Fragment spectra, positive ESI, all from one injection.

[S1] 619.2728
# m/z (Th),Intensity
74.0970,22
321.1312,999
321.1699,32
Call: Tentative composition C30H44NaO12+.
Assigned peaks: 321.1312: C15H22NaO6+

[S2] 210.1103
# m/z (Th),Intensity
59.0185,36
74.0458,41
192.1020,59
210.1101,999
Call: Ion formula C9H17NNaO3+; adduct and structure open. This ion alone may not settle the call.

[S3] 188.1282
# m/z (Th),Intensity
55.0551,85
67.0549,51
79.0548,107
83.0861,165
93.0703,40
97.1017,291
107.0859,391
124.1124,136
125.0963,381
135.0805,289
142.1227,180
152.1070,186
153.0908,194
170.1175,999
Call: Tentatively 9-amino-9-oxononanoic acid, NC(=O)CCCCCCCC(=O)O (C9H17NO3, [M+H]+). Class: Fatty Acyls.
Assigned peaks: 55.0551: C4H7+; 67.0549: C5H7+; 79.0548: C6H7+; 83.0861: C6H11+; 93.0703: C7H9+; 97.1017: C7H13+; 107.0859: C8H11+; 124.1124: C8H14N+; 125.0963: C8H13O+; 135.0805: C9H11O+; 142.1227: C8H16NO+; 152.1070: C9H14NO+; 153.0908: C9H13O2+; 170.1175: C9H16NO2+
Structure candidates for C9H17NO3 [M+H]+, most likely first: 9-amino-9-oxononanoic acid, NC(=O)CCCCCCCC(=O)O (53%); 8-amino-7-oxononanoic acid, CC(N)C(=O)CCCCCC(=O)O (7%); 8-amino-2-methyl-8-oxooctanoic acid, CC(CCCCCC(N)=O)C(=O)O (5%); none of these (35%)

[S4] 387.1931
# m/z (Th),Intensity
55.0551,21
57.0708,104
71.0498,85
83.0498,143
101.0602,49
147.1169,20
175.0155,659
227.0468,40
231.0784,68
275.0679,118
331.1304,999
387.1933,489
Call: Tentative composition C21H27N2O5+.
Assigned peaks: 57.0708: C4H9+; 71.0498: C4H7O+; 83.0498: C5H7O+; 101.0602: C5H9O2+; 331.1304: C17H19N2O5+; 387.1933: C21H27N2O5+ (precursor)

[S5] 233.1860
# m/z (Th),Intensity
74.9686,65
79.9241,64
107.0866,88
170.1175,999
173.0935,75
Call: Tentative composition C11H25N2O3+.
Assigned peaks: 107.0866: C8H11+; 170.1175: C9H16NO2+

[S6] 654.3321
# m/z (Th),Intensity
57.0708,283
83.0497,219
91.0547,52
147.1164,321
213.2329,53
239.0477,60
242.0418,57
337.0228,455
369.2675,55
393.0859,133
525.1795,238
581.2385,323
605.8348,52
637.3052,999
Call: Tentative composition C33H54NO8P2+.
Assigned peaks: 57.0708: C4H9+; 83.0497: C5H7O+; 91.0547: C7H7+; 147.1164: C11H15+; 239.0477: C11H12O4P+; 637.3052: C33H51O8P2+
Structure candidates for C33H50O8P2 [M+NH4]+, most likely first: CC(C)(C)c1ccc(OP2(=O)OCC3(CO2)COP(=O)(Oc2ccc(C(C)(C)C)cc2C(C)(C)C)OC3)c(C(C)(C)C)c1 (51%); none of these (49%)

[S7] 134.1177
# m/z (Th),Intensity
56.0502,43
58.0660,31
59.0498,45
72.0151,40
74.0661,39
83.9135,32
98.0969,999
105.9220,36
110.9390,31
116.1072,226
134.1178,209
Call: [M+H]+ of C6H15NO2, probably Diisopropanolamine, CC(O)CNCC(C)O. Class: Organooxygen compounds.
Assigned peaks: 56.0502: C3H6N+; 59.0498: C3H7O+; 98.0969: C6H12N+; 116.1072: C6H14NO+; 134.1178: C6H16NO2+ (precursor)
Structure candidates for C6H15NO2 [M+H]+, most likely first: Diisopropanolamine, CC(O)CNCC(C)O (89%); none of these (11%)

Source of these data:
Run details: blank injection
